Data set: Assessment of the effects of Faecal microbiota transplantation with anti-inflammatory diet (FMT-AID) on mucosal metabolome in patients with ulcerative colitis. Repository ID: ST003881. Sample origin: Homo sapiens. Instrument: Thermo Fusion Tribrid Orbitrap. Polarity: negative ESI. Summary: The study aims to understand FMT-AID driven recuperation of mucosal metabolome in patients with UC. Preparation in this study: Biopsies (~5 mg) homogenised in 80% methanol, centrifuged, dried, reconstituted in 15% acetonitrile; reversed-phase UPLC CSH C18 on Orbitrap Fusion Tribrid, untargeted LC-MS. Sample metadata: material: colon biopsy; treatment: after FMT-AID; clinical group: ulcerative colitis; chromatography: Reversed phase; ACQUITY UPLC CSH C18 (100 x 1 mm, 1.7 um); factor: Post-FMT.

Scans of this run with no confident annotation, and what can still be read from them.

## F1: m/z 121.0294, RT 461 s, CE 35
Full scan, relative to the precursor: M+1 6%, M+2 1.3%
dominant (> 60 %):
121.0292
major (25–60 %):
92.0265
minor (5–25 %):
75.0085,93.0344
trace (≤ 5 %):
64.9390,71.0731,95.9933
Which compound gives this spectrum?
Tentatively 4-hydroxybenzaldehyde, O=Cc1ccc(O)cc1 (C7H6O2, [M-H]-). Likely class: Organooxygen compounds. A better scan would help confirm this.
Peak formulas, by exact mass: 121.0292 = C7H5O2- precursor | 93.0344 = C6H5O- | 92.0265 = C6H4O-•
Ranked candidates for C7H6O2 [M-H]-: 4-hydroxybenzaldehyde, O=Cc1ccc(O)cc1 61% | 3-Hydroxybenzaldehyde, O=Cc1cccc(O)c1 17% | not listed 22%

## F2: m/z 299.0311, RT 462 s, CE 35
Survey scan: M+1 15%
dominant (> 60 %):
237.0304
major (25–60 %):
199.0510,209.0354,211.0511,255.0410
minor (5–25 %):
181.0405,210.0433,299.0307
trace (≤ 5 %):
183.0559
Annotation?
Tentatively Cinnabarinic acid, Nc1c(C(=O)O)c2nc3c(C(=O)O)cccc3oc-2cc1=O (C14H8N2O6, [M-H]-). Likely class: Diazanaphthalenes.
Peak formulas, by exact mass: 299.0307 = C14H7N2O6- precursor | 255.0410 = C13H7N2O4- | 211.0511 = C12H7N2O2- | 199.0510 = C11H7N2O2- | 183.0559 = C11H7N2O-
Ranked candidates for C14H8N2O6 [M-H]-: Cinnabarinic acid, Nc1c(C(=O)O)c2nc3c(C(=O)O)cccc3oc-2cc1=O 51% | not listed 49%

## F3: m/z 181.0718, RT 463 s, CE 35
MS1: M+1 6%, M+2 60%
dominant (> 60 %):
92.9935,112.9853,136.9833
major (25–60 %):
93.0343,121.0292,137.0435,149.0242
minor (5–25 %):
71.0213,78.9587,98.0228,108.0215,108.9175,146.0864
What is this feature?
Best ion formula, uncertain: C6H13O6-. Much of the strong signal is not assigned to this ion.

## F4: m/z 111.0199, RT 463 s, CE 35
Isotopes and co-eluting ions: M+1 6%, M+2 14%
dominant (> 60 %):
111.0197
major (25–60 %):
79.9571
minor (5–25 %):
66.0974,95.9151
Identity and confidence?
Best ion formula, uncertain: C4H3N2O2-. A better scan would help confirm this.

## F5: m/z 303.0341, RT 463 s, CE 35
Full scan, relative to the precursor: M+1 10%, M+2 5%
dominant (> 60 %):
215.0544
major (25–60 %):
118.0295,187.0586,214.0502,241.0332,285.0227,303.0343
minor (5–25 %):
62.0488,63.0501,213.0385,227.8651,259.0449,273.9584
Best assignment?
Best ion formula, uncertain: C14H8NO7-. The selected precursor is its M+1 isotope peak.

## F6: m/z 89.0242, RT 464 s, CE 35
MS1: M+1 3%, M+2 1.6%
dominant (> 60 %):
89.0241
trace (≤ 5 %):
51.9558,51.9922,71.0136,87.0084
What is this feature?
Best ion formula, uncertain: C3H5O3-.

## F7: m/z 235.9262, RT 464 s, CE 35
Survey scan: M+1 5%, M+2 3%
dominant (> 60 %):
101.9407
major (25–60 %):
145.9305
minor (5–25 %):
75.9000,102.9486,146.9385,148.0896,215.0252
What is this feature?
Likely inorganic or metal-containing ion.

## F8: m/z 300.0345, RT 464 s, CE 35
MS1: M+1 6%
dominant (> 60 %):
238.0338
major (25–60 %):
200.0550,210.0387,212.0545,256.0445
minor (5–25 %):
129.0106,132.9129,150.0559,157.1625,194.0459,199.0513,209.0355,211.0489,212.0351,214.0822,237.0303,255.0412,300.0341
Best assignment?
The ion is C14H7N2O6-. The selected precursor is its M+1 isotope peak.
